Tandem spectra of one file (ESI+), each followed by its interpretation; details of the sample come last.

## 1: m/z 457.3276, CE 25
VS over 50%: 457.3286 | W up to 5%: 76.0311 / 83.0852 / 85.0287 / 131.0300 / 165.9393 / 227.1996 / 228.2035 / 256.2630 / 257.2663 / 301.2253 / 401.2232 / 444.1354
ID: Small ions: 85.0287 C4H5O2+, 83.0852 C6H11+. No formula scored well. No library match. RT 253 s.

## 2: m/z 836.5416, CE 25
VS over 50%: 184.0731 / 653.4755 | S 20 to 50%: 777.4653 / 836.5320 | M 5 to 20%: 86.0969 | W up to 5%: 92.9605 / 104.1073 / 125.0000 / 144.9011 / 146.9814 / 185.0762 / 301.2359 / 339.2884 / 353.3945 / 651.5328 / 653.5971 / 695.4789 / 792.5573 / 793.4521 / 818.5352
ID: Tentatively CCCc1oc(CCCCCCCCC(=O)OCC(COP(=O)([O-])OCC[N+](C)(C)C)OC(=O)CCCC=CCC=CCC=CCC=CCCCCCO)c(C)c1C or a related isomer (C46H78NO10P, [M+H]+). Estimated probability 0.51. RT 254 s.

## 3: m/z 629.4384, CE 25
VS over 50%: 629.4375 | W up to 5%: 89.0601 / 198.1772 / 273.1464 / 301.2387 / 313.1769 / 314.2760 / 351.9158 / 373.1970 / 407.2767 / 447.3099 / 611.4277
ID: Small ions: 89.0601 C4H9O2+. Possible markers: 89.0601 (polyethylene glycol unit). Tentative formulas, best first: C33H61N2O9+ (score 0.37, explains 76%). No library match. RT 262 s.

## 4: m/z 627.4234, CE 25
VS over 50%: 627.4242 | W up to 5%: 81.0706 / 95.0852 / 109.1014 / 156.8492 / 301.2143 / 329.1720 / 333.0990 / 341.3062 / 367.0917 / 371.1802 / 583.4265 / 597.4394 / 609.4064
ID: Small ions: 109.1014 C8H13+, 95.0852 C7H11+, 81.0706 C6H9+. No formula scored well. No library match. RT 282 s.

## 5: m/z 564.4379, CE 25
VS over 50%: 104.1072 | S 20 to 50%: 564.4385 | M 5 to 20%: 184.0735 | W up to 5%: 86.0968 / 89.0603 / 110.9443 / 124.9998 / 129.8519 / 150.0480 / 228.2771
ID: Ion C30H63NO6P+, likely [M+H]+ of C30H62NO6P; structure open. Class: Glycerophospholipids. Estimated probability 0.94. RT 283 s.

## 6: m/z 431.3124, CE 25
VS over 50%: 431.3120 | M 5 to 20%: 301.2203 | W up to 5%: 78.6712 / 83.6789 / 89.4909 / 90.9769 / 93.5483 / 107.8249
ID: The ion is C25H44NaO4+. Another ion of the same compound would help confirm this. RT 284 s.

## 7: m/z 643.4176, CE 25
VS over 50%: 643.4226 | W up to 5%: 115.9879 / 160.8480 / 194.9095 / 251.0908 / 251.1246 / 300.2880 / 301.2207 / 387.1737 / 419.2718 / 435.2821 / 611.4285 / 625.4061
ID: Tentative composition C36H60NaO8+. RT 286 s.

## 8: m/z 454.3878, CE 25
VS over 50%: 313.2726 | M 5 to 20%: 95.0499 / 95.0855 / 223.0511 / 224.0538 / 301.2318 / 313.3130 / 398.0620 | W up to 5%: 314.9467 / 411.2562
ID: Small ions: 95.0855 C7H11+, 95.0499 C6H7O+. No formula scored well. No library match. RT 293 s.

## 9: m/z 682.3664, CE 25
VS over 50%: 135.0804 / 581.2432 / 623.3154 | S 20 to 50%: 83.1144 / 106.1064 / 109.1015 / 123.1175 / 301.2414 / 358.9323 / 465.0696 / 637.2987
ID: Small ions: 123.1175 C9H15+, 109.1015 C8H13+. No formula scored well. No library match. RT 297 s.

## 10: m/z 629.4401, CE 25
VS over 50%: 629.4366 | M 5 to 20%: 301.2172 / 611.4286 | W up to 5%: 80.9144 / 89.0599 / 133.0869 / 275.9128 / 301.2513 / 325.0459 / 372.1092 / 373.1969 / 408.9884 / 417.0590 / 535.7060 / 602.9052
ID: Small ions: 133.0869 C6H13O3+, 89.0599 C4H9O2+. Possible markers: 133.0869 (polyethylene glycol unit), 89.0599 (polyethylene glycol unit). No formula scored well. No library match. RT 302 s.

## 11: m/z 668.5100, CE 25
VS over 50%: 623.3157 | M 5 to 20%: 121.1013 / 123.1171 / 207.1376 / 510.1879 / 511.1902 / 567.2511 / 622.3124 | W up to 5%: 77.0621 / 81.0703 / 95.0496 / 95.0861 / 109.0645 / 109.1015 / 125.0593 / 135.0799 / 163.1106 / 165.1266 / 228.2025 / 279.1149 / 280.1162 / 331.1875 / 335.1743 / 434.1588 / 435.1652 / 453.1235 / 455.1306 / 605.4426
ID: Small ions: 123.1171 C9H15+, 121.1013 C9H13+. No formula scored well. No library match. The spectrum may be mixed. RT 307 s.

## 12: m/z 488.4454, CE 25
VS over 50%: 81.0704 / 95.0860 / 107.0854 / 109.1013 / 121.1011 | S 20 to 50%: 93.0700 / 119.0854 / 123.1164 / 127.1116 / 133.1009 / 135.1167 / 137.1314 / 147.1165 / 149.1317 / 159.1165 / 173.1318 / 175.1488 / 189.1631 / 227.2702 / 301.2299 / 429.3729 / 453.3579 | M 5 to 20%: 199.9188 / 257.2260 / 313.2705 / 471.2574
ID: Precursor loses C3H9N to 429.3729. Ion C32H58NO2+, likely [M+NH4]+ of C32H54O2; structure open. Estimated probability 0.81. RT 308 s.

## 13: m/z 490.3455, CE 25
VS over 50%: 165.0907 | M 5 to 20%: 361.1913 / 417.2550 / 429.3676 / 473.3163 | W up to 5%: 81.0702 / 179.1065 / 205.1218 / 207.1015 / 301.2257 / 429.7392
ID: Tentative composition C29H49NO3P+. Another ion of the same compound would help confirm this. RT 308 s.

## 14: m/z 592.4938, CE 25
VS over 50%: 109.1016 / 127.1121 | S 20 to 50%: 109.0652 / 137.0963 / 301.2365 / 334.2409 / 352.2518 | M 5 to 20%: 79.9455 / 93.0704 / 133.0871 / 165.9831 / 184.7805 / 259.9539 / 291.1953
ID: Small ions: 137.0963 C9H13O+, 127.1121 C8H15O+, 109.1016 C8H13+, 109.0652 C7H9O+, 93.0704 C7H9+. No formula scored well. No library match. RT 314 s.

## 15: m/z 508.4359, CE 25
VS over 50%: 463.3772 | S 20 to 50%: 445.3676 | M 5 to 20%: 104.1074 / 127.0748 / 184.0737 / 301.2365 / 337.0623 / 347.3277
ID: Small ions: 104.1074 C5H14NO+. Possible markers: 104.1074 (choline). Tentative formulas, best first: C31H58NO4+ (score 0.76, explains 62%). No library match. RT 318 s.

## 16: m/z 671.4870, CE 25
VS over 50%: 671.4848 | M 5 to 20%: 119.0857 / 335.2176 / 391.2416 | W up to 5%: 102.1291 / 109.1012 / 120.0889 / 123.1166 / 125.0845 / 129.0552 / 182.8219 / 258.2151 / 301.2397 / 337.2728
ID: Small ions: 129.0552 C6H9O3+, 123.1166 C9H15+, 119.0857 C9H11+, 109.1012 C8H13+. No formula scored well. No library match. RT 332 s.

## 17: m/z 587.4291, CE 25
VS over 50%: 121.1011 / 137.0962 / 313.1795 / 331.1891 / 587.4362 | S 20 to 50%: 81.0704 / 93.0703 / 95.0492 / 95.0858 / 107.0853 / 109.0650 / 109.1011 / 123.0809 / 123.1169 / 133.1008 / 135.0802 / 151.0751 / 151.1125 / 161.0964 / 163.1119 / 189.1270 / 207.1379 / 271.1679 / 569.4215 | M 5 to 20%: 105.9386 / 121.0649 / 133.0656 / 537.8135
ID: Precursor loses H2O to 569.4215. Small ions: 137.0962 C9H13O+, 123.1169 C9H15+, 121.1011 C9H13+, 109.1011 C8H13+, 95.0858 C7H11+. Tentative formulas, best first: C34H60NaO6+ (score 0.09, explains 100%). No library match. RT 332 s.

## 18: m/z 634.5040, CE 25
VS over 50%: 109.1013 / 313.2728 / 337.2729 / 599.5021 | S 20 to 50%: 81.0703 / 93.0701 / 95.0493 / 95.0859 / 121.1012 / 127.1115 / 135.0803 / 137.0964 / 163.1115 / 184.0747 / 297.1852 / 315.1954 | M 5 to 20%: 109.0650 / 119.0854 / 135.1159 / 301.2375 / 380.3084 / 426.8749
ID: Small ions: 137.0964 C9H13O+, 121.1012 C9H13+, 109.1013 C8H13+, 95.0859 C7H11+, 81.0703 C6H9+. No formula scored well. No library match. RT 340 s.

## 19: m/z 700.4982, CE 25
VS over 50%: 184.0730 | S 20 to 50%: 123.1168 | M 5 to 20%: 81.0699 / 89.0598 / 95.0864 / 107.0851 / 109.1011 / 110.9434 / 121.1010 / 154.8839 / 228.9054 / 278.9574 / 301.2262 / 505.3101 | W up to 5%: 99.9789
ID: Small ions: 123.1168 C9H15+, 121.1010 C9H13+, 109.1011 C8H13+, 95.0864 C7H11+, 89.0598 C4H9O2+. No formula scored well. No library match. RT 340 s.

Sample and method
Sample origin: Mus musculus
Acquired on: Thermo Q Exactive Plus Orbitrap
Material: liver
Treatment: 24 h fasting then N-acetylcysteine
Genotype: wild type
Method: positive mode, reversed phase C18
Time: 3 h NAC
Title: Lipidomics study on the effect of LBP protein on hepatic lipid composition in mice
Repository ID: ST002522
